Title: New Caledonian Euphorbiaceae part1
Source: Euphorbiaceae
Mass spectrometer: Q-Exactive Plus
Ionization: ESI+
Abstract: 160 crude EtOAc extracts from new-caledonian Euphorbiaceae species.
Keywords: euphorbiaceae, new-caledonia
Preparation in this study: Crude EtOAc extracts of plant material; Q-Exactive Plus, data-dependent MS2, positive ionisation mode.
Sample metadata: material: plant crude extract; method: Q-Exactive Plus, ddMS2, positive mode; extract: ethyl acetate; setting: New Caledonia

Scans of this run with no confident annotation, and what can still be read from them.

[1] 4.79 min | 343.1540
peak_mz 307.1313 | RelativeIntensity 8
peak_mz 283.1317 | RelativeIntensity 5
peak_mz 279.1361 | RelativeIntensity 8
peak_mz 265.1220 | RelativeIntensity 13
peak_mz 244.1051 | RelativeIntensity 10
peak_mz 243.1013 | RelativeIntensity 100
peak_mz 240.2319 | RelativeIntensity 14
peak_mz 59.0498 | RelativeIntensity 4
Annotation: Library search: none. No confident formula.

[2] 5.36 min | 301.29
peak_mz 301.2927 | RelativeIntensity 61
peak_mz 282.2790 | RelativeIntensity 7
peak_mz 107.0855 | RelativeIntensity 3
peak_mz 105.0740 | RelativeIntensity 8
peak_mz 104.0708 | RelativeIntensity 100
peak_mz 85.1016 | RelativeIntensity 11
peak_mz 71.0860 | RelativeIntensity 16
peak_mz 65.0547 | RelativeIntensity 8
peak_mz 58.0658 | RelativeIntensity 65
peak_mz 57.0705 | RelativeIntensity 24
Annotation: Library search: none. No confident formula. By mass alone: 85.1016 C6H13+, 71.0860 C5H11+.

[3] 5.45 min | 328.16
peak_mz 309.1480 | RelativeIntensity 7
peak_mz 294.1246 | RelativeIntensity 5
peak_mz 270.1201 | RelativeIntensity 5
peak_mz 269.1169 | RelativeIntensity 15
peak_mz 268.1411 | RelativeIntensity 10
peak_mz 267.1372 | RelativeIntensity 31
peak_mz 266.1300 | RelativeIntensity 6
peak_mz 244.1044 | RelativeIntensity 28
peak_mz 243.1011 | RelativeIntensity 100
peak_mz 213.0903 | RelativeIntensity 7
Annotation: Likely metal adduct ion.

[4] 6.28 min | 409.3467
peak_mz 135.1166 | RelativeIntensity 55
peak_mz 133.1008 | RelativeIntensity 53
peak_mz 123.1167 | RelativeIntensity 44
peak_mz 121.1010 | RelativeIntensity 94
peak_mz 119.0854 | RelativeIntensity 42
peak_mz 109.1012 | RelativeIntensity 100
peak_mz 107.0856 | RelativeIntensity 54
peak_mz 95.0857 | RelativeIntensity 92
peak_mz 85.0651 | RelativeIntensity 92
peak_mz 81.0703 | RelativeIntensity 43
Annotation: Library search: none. No confident formula. By mass alone: 135.1166 C10H15+, 123.1167 C9H15+, 121.1010 C9H13+, 119.0854 C9H11+, 109.1012 C8H13+, 107.0856 C8H11+, 95.0857 C7H11+, 85.0651 C5H9O+, 81.0703 C6H9+.

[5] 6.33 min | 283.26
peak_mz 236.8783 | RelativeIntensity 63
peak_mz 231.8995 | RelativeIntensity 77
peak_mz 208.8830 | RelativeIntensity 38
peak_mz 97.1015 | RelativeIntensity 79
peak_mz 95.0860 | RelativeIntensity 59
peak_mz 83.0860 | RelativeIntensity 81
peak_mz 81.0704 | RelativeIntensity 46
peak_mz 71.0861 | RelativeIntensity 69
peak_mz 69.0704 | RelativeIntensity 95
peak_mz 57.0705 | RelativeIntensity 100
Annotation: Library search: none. No confident formula. By mass alone: 83.0860 C6H11+, 81.0704 C6H9+, 71.0861 C5H11+.

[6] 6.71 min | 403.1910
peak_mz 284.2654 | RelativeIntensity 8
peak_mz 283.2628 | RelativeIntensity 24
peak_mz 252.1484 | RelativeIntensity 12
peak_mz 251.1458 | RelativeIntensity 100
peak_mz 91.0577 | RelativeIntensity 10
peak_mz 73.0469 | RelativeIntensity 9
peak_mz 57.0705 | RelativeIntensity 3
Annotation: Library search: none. No confident formula.

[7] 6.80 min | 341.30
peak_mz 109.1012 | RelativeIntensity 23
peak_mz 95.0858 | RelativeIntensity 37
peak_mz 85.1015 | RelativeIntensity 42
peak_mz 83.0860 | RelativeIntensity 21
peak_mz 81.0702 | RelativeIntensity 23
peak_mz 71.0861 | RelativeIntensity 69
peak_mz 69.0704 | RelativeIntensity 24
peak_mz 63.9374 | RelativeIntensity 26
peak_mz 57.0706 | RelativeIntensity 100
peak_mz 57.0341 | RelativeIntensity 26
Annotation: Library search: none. No confident formula. By mass alone: 109.1012 C8H13+, 95.0858 C7H11+, 85.1015 C6H13+, 83.0860 C6H11+, 81.0702 C6H9+, 71.0861 C5H11+, 69.0704 C5H9+.

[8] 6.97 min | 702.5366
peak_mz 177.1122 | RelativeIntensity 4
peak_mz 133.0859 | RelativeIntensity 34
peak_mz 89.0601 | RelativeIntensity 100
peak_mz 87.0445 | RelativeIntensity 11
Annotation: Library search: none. No confident formula. By mass alone: 133.0859 C6H13O3+, 89.0601 C4H9O2+, 87.0445 C4H7O2+. Commonly read as 133.0859 (polyethylene glycol unit), 89.0601 (polyethylene glycol unit), though other structures fit.

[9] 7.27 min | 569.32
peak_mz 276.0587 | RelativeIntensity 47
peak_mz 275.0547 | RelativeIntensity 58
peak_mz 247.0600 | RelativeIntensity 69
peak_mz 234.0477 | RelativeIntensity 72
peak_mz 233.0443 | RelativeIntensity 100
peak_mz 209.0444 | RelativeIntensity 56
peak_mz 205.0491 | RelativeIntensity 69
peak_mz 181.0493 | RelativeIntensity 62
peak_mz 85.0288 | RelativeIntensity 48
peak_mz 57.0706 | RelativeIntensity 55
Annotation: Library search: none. No confident formula. By mass alone: 85.0288 C4H5O2+.

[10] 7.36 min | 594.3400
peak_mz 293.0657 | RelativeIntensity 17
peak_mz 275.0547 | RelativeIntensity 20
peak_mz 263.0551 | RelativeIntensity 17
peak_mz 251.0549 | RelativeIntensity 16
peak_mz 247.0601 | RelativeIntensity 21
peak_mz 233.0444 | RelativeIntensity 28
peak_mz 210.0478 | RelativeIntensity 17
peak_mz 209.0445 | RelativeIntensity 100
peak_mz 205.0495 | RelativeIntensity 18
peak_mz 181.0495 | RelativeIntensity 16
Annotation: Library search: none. No confident formula.

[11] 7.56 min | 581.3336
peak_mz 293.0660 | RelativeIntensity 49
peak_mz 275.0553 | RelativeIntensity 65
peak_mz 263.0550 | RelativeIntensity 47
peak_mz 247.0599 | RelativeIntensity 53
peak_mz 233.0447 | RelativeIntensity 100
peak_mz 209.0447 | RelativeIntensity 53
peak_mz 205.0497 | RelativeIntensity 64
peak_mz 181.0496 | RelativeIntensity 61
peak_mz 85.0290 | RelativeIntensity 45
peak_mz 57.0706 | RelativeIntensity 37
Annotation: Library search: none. No confident formula. By mass alone: 85.0290 C4H5O2+.

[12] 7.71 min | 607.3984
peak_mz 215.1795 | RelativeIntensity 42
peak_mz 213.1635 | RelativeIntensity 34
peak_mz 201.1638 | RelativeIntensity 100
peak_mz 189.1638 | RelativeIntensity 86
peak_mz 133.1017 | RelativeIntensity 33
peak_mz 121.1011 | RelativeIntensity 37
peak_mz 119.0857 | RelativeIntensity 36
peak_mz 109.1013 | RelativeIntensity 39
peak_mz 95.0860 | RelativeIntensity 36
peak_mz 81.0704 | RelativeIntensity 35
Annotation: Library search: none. No confident formula. By mass alone: 133.1017 C10H13+, 121.1011 C9H13+, 119.0857 C9H11+, 109.1013 C8H13+, 95.0860 C7H11+, 81.0704 C6H9+.

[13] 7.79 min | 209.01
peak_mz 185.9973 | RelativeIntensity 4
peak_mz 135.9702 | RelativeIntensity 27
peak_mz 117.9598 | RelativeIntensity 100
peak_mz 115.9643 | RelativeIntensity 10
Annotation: Likely inorganic or metal-containing ion.

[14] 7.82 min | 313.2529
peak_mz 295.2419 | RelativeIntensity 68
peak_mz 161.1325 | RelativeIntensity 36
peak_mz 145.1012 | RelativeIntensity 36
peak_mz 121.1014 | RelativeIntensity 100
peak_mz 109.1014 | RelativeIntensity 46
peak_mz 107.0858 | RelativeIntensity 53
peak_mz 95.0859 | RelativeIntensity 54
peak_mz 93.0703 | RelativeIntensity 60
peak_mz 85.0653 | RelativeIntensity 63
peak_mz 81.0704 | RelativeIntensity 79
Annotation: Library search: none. No confident formula. By mass alone: 161.1325 C12H17+, 145.1012 C11H13+, 121.1014 C9H13+, 109.1014 C8H13+, 107.0858 C8H11+, 95.0859 C7H11+, 93.0703 C7H9+, 85.0653 C5H9O+, 81.0704 C6H9+.

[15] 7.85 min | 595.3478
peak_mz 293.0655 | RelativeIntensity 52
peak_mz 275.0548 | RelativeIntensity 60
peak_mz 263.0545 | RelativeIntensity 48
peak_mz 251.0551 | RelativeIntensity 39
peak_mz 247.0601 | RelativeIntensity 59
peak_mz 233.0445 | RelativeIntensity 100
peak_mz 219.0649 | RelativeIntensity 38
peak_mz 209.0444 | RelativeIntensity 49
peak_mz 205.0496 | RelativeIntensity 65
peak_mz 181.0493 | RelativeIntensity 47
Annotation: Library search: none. No confident formula.

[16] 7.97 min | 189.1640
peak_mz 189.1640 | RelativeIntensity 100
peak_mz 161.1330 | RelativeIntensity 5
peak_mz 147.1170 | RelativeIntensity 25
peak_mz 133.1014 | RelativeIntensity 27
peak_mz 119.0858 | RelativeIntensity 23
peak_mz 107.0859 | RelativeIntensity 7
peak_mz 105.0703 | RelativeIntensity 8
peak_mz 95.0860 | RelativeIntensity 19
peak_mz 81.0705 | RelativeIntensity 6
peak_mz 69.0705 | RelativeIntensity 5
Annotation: Possibly a dimer of the ion at 95.0860. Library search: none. No confident formula. By mass alone: 161.1330 C12H17+, 147.1170 C11H15+, 133.1014 C10H13+, 119.0858 C9H11+, 107.0859 C8H11+, 105.0703 C8H9+, 95.0860 C7H11+.

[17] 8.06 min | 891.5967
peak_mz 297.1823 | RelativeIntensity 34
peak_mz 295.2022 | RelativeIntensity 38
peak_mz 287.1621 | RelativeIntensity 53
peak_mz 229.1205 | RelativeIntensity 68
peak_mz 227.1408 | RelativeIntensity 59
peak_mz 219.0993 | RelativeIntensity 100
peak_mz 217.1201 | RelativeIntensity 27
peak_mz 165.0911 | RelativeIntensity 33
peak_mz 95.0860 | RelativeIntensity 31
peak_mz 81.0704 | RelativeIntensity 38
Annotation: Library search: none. No confident formula. By mass alone: 165.0911 C10H13O2+, 95.0860 C7H11+, 81.0704 C6H9+.

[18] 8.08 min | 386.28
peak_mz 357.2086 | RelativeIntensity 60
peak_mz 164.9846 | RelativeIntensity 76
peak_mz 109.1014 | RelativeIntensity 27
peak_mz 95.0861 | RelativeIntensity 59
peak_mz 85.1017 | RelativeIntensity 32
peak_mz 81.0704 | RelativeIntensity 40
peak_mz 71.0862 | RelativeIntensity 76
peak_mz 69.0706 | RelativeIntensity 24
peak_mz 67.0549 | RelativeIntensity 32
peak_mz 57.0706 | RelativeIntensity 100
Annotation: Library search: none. No confident formula. By mass alone: 109.1014 C8H13+, 95.0861 C7H11+, 85.1017 C6H13+, 81.0704 C6H9+.

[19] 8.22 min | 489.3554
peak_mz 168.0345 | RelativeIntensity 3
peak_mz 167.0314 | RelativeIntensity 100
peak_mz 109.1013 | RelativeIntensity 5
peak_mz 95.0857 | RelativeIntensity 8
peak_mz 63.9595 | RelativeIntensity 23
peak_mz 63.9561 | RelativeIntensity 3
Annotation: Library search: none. No confident formula. By mass alone: 109.1013 C8H13+, 95.0857 C7H11+.

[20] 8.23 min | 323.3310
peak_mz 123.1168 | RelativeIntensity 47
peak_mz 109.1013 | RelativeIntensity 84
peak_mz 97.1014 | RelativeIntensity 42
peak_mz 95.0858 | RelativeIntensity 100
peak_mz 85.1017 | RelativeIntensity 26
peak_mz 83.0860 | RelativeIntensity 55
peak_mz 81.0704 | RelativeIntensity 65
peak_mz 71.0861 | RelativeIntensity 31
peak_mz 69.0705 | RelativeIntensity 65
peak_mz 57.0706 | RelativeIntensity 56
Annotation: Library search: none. No confident formula. By mass alone: 123.1168 C9H15+, 109.1013 C8H13+, 97.1014 C7H13+, 95.0858 C7H11+, 85.1017 C6H13+, 83.0860 C6H11+, 81.0704 C6H9+.

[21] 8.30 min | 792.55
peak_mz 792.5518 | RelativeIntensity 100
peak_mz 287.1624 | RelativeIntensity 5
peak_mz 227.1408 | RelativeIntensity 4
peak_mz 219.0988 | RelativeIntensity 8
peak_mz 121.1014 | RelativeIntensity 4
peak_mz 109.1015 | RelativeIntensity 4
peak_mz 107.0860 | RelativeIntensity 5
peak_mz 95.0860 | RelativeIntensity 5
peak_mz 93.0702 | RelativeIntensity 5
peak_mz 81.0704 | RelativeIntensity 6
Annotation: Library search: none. No confident formula. By mass alone: 121.1014 C9H13+, 109.1015 C8H13+, 107.0860 C8H11+, 95.0860 C7H11+, 93.0702 C7H9+, 81.0704 C6H9+.

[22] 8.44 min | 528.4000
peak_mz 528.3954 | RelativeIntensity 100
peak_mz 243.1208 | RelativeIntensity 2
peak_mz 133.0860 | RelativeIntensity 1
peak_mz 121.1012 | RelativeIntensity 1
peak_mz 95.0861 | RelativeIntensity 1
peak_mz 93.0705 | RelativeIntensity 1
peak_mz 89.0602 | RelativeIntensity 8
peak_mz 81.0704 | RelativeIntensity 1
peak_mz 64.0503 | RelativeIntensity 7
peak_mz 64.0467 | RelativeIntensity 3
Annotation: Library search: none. No confident formula. By mass alone: 133.0860 C6H13O3+, 121.1012 C9H13+, 95.0861 C7H11+, 89.0602 C4H9O2+, 81.0704 C6H9+. Commonly read as 89.0602 (polyethylene glycol unit), though other structures fit.

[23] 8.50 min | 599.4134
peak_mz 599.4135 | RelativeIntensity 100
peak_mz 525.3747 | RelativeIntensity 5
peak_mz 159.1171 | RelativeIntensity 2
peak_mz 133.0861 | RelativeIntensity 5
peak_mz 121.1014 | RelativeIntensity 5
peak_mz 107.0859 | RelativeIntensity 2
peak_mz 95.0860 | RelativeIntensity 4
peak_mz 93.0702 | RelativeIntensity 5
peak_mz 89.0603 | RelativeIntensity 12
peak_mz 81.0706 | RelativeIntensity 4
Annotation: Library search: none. No confident formula. By mass alone: 159.1171 C12H15+, 133.0861 C6H13O3+, 121.1014 C9H13+, 107.0859 C8H11+, 95.0860 C7H11+, 93.0702 C7H9+, 89.0603 C4H9O2+. Commonly read as 133.0861 (polyethylene glycol unit), 89.0603 (polyethylene glycol unit), though other structures fit.

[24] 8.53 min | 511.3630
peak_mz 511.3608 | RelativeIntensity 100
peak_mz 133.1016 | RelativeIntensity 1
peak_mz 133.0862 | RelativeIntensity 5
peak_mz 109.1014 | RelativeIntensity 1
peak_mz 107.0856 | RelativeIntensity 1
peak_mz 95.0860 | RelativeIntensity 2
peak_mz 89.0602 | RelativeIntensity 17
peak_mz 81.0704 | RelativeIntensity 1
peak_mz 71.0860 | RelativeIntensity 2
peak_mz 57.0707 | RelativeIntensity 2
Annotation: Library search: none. No confident formula. By mass alone: 133.1016 C10H13+, 133.0862 C6H13O3+, 109.1014 C8H13+, 107.0856 C8H11+, 95.0860 C7H11+, 89.0602 C4H9O2+, 81.0704 C6H9+, 71.0860 C5H11+. Commonly read as 133.0862 (polyethylene glycol unit), 89.0602 (polyethylene glycol unit), though other structures fit.

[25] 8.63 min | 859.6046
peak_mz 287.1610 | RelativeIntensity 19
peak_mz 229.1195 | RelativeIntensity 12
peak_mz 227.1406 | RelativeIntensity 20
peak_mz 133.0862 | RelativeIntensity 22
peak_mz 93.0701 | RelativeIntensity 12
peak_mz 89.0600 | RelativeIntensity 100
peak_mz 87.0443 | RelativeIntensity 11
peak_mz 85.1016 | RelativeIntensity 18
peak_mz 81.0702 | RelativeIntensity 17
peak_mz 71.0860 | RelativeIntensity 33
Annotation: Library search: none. No confident formula. By mass alone: 133.0862 C6H13O3+, 93.0701 C7H9+, 89.0600 C4H9O2+, 87.0443 C4H7O2+, 85.1016 C6H13+, 81.0702 C6H9+, 71.0860 C5H11+. Commonly read as 133.0862 (polyethylene glycol unit), 89.0600 (polyethylene glycol unit), though other structures fit.

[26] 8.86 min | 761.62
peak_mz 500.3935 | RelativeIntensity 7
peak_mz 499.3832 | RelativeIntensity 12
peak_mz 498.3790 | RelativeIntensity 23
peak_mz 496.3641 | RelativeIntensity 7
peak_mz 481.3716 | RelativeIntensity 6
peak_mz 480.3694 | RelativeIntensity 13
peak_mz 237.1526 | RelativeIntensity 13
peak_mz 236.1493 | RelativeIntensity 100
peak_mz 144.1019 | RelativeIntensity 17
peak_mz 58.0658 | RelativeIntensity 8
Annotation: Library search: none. No confident formula. By mass alone: 144.1019 C7H14NO2+.

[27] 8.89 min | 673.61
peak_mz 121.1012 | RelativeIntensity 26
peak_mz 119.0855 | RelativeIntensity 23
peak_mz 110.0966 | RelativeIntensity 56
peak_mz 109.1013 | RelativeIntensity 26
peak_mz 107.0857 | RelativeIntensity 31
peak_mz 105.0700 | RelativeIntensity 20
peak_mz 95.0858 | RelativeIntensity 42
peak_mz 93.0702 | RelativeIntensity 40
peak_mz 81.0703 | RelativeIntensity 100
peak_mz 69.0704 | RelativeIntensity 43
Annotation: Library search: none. No confident formula. By mass alone: 121.1012 C9H13+, 119.0855 C9H11+, 110.0966 C7H12N+, 109.1013 C8H13+, 107.0857 C8H11+, 105.0700 C8H9+, 95.0858 C7H11+, 93.0702 C7H9+, 81.0703 C6H9+.

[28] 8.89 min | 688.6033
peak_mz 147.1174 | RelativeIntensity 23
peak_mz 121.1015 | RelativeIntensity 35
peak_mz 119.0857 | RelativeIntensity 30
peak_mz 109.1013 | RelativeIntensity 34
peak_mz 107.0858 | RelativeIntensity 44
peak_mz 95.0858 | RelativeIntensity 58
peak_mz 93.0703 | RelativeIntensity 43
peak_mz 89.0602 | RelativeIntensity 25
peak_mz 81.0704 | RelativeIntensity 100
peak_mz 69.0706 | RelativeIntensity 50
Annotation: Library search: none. No confident formula. By mass alone: 147.1174 C11H15+, 121.1015 C9H13+, 119.0857 C9H11+, 109.1013 C8H13+, 107.0858 C8H11+, 95.0858 C7H11+, 93.0703 C7H9+, 89.0602 C4H9O2+, 81.0704 C6H9+. Commonly read as 89.0602 (polyethylene glycol unit), though other structures fit.

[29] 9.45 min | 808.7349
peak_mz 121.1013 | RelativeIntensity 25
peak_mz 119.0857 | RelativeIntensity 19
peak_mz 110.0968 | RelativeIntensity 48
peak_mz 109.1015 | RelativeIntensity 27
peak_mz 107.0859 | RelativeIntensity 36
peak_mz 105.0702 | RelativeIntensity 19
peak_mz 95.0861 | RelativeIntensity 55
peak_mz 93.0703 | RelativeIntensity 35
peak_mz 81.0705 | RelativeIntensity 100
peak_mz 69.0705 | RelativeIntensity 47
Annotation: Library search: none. No confident formula. By mass alone: 121.1013 C9H13+, 119.0857 C9H11+, 110.0968 C7H12N+, 109.1015 C8H13+, 107.0859 C8H11+, 105.0702 C8H9+, 95.0861 C7H11+, 93.0703 C7H9+.

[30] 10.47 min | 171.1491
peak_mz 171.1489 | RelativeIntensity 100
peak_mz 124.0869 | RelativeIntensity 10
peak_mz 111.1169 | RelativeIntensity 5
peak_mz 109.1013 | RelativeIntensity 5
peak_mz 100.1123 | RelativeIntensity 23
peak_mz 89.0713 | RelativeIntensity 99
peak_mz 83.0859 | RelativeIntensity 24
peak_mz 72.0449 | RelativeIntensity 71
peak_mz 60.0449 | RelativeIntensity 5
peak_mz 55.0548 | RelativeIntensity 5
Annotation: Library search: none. No confident formula. By mass alone: 109.1013 C8H13+, 100.1123 C6H14N+, 89.0713 C3H9N2O+, 83.0859 C6H11+, 72.0449 C3H6NO+, 60.0449 C2H6NO+.

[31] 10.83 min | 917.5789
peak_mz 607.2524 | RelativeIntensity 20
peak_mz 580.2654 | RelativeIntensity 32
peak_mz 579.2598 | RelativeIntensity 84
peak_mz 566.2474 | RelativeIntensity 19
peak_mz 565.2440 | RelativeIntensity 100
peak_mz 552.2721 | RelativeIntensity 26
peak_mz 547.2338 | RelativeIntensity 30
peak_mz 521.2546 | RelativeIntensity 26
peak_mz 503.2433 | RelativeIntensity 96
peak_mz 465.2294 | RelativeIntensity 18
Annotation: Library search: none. No confident formula.

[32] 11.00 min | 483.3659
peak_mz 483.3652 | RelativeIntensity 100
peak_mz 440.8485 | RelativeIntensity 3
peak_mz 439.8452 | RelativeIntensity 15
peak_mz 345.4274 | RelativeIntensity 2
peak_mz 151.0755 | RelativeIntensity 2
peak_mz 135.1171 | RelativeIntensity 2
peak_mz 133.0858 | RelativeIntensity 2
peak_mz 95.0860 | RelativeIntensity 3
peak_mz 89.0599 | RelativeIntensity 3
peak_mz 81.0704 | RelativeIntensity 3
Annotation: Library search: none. No confident formula. By mass alone: 151.0755 C9H11O2+, 135.1171 C10H15+, 133.0858 C6H13O3+, 95.0860 C7H11+, 89.0599 C4H9O2+, 81.0704 C6H9+. Commonly read as 89.0599 (polyethylene glycol unit), though other structures fit.
